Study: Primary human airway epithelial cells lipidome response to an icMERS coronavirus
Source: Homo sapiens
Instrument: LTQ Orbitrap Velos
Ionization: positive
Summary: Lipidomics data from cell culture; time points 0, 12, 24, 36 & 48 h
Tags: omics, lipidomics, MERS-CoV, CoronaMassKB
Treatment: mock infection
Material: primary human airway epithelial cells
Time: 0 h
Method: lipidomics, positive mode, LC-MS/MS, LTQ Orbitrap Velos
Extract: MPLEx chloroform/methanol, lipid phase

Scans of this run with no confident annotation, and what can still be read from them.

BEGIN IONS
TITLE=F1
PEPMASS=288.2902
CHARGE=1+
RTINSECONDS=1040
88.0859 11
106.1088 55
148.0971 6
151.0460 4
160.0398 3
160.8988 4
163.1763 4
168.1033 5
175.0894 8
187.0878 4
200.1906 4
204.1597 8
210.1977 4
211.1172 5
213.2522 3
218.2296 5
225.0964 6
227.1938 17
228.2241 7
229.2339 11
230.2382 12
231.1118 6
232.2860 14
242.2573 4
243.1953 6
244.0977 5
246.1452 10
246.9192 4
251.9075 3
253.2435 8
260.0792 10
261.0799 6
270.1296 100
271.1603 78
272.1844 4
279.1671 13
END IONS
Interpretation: Best ion formula, uncertain: C17H38NO2+.

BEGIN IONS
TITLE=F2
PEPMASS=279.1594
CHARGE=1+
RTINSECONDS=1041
149.0235 100 C8H5O3+ (C8H18O lost)
END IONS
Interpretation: C16H23O4+; most likely C16H22O4 as [M+H]+. No structure assigned. Confidence 0.99.
Chance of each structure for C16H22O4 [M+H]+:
  Dibutyl phthalate, CCCCOC(=O)c1ccccc1C(=O)OCCCC (0.30)
  Diisobutyl phthalate, CC(C)COC(=O)c1ccccc1C(=O)OCC(C)C (0.07)
  MEHP, CCCCC(CC)COC(=O)c1ccccc1C(=O)O (0.05)
  none of these (0.58)

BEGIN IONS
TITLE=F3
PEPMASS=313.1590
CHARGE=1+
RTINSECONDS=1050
91.0545 34 C7H7+
105.0337 100 C7H5O+
107.0494 12 C7H7O+
117.0700 7 C9H9+ (C14H12O lost)
129.0700 5 C10H9+ (C13H12O lost)
131.0491 2
133.0649 6 C9H9O+ (C14H12 lost)
149.0599 13
167.0859 3
181.1015 2
193.1013 18 C15H13+ (C8H8O lost)
207.1171 9 C16H15+ (C7H6O lost)
209.0964 28 C15H13O+ (C8H8 lost)
217.1016 11 C17H13+ (C6H8O lost)
222.1044 4
235.1123 7 C17H15O+ (C6H6 lost)
270.2797 4
295.1486 10 C23H19+ (H2O lost)
313.1599 20 C23H21O+ precursor
END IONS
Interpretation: C23H21O+; most likely C23H20O as [M+H]+. No structure assigned. Confidence 0.86.
Chance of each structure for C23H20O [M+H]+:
  1,3,5-triphenylpent-2-en-1-one, O=C(C=C(CCc1ccccc1)c1ccccc1)c1ccccc1 (0.18)
  2-benzyl-1,4-diphenylbut-3-en-1-one, O=C(c1ccccc1)C(C=Cc1ccccc1)Cc1ccccc1 (0.08)
  [(2R,3R)-2,3-diphenylcyclobutyl]-phenylmethanone, O=C(c1ccccc1)C1CC(c2ccccc2)C1c1ccccc1 (0.03)
  none of these (0.71)

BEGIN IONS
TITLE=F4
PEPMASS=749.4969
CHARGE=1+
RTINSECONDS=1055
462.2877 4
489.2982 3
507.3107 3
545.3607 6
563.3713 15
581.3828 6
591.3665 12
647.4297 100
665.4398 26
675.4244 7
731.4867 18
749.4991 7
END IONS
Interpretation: Formula candidates: C46H69O8+ 0.72; C41H69N2O10+ 0.13. Top candidate: [M+H]+ of C46H68O8. Under C46H69O8+: peaks explained: 731.4867 C46H67O7+, 675.4244 C42H59O7+, 665.4398 C41H61O7+, 647.4297 C41H59O6+, 591.3665 C37H51O6+, 581.3828 C36H53O6+, 563.3713 C36H51O5+, 545.3607 C36H49O4+. Mass differences fit H2O to 731.4867.

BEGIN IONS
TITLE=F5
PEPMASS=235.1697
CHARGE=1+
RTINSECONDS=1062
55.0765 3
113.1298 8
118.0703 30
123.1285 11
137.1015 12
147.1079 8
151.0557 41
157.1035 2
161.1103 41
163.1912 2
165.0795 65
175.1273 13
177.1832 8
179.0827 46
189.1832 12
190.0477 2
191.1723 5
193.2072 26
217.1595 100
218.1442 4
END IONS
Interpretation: Best ion formula, uncertain: C15H23O2+. Much of the strong signal is not assigned to this ion.

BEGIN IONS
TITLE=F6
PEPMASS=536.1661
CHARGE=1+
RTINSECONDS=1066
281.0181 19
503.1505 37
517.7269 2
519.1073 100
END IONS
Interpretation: Reads as siloxane background ion. This scan alone may not settle the call. Confidence 0.93.

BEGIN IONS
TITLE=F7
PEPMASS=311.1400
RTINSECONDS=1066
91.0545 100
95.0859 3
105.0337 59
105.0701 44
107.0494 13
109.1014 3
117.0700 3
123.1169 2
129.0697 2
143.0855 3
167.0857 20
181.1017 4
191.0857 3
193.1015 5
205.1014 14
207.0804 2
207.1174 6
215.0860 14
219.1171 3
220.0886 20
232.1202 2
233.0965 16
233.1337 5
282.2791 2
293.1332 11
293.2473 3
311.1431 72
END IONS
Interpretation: Small ions: 107.0494 C7H7O+, 105.0701 C8H9+, 91.0545 C7H7+.

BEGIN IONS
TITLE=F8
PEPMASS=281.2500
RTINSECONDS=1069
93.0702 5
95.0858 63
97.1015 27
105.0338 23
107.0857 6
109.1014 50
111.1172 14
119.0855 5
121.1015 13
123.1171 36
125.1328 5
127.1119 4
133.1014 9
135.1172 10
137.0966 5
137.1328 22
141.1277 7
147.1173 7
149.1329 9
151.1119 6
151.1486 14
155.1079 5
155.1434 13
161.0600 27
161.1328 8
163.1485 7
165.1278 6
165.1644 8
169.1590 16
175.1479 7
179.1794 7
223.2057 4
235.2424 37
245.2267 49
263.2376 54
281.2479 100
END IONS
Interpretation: Small ions: 165.1644 C12H21+.

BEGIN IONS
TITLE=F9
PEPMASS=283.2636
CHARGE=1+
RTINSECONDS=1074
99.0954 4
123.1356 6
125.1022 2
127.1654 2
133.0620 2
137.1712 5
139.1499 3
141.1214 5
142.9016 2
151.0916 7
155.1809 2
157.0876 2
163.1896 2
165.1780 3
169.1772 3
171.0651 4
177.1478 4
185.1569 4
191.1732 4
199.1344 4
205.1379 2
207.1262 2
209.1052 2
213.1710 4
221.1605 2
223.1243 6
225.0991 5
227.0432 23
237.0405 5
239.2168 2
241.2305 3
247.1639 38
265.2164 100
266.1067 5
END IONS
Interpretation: Ion formula C18H35O2+; adduct and structure open. This scan alone may not settle the call. Much of the strong signal is not assigned to this ion.

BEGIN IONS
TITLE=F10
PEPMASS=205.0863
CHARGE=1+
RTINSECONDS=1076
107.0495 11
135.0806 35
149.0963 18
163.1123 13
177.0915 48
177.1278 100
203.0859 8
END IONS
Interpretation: Best ion formula, uncertain: C12H13O3+.

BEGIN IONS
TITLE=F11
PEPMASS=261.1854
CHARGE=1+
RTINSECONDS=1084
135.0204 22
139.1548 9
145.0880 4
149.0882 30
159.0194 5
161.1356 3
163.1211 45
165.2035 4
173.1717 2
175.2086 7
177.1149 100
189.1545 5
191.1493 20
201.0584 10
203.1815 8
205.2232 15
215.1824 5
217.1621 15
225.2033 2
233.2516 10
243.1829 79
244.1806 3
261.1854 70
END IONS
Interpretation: Best ion formula, uncertain: C17H25O2+. This scan alone may not settle the call. Much of the strong signal is not assigned to this ion.

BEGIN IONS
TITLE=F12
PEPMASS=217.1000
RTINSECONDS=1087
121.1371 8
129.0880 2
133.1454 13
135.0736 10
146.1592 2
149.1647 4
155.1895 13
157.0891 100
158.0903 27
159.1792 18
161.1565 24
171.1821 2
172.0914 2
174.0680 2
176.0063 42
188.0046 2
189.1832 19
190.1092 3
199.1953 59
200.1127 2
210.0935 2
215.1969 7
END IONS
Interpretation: Best ion formula, uncertain: C17H13+. Possibly formed in the source. Much of the strong signal is not assigned to this ion.

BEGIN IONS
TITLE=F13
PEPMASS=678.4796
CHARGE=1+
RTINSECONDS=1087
91.0543 2
121.0649 16 C8H9O+
131.0702 10 C6H11O3+
133.0860 100 C6H13O3+
135.0807 4
147.0805 15 C10H11O+
149.0961 9 C10H13O+
163.1118 5 C11H15O+
165.0911 22 C10H13O2+
167.1070 3
175.0968 4 C8H15O4+
177.1122 22 C8H17O4+
184.0733 7
191.1063 6 C12H15O2+
193.1232 4
209.1172 7 C12H17O3+
211.1324 2
247.2058 47 C17H27O+
273.2218 6 C19H29O+
289.2541 2
291.2321 73 C19H31O2+
335.2579 3
END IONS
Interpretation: Tentatively CCCCCCCCCc1ccc(OCCOCCOCCOCCOCCOCCOCCOCCOCCOCCO)cc1 or a related isomer (C35H64O11, [M+NH4]+). Confidence 0.53.
Chance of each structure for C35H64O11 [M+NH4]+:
  CCCCCCCCCc1ccc(OCCOCCOCCOCCOCCOCCOCCOCCOCCOCCO)cc1 (0.19)
  CC(C)CC(C)CC(C)c1ccc(OCCOCCOCCOCCOCCOCCOCCOCCOCCOCCO)cc1 (0.06)
  CCC(C)CCC(CC)c1ccc(OCCOCCOCCOCCOCCOCCOCCOCCOCCOCCO)cc1 (0.06)
  CCCCCCC(C)(C)c1ccc(OCCOCCOCCOCCOCCOCCOCCOCCOCCOCCO)cc1 (0.04)
  CC(C)CCCCCCc1ccc(OCCOCCOCCOCCOCCOCCOCCOCCOCCOCCO)cc1 (0.03)
  none of these (0.62)

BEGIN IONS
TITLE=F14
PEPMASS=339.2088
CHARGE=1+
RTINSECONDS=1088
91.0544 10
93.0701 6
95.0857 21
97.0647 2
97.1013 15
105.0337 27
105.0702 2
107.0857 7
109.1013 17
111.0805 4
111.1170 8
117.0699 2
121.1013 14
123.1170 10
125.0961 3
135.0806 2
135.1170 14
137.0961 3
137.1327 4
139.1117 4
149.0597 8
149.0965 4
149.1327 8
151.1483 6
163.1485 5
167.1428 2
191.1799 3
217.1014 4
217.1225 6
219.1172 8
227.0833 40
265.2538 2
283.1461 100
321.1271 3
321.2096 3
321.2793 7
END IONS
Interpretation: Mass differences fit C4H8 to 283.1461. Small ions: 151.1483 C11H19+, 149.1327 C11H17+, 135.1170 C10H15+, 123.1170 C9H15+, 121.1013 C9H13+, 111.1170 C8H15+, 109.1013 C8H13+, 107.0857 C8H11+, 97.1013 C7H13+, 95.0857 C7H11+, 93.0701 C7H9+, 91.0544 C7H7+.

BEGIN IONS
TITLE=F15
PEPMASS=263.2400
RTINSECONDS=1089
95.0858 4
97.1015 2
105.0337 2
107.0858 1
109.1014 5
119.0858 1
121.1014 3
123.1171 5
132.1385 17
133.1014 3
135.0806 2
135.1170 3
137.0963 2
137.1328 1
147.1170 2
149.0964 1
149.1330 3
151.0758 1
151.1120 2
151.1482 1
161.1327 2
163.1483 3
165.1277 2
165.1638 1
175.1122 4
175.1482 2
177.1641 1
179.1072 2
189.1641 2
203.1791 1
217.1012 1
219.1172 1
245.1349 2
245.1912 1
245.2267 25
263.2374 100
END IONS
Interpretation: Unknown.

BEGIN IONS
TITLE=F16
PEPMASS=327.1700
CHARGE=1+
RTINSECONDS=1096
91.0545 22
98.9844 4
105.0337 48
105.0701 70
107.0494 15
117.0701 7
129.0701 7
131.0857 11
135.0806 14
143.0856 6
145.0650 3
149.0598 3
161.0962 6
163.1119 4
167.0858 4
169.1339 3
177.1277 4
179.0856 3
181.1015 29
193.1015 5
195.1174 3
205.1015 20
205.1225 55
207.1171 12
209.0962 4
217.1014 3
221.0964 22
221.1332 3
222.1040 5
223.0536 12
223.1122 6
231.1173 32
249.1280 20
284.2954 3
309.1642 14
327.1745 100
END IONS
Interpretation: Small ions: 143.0856 C11H11+, 131.0857 C10H11+, 129.0701 C10H9+, 117.0701 C9H9+, 105.0701 C8H9+, 91.0545 C7H7+.
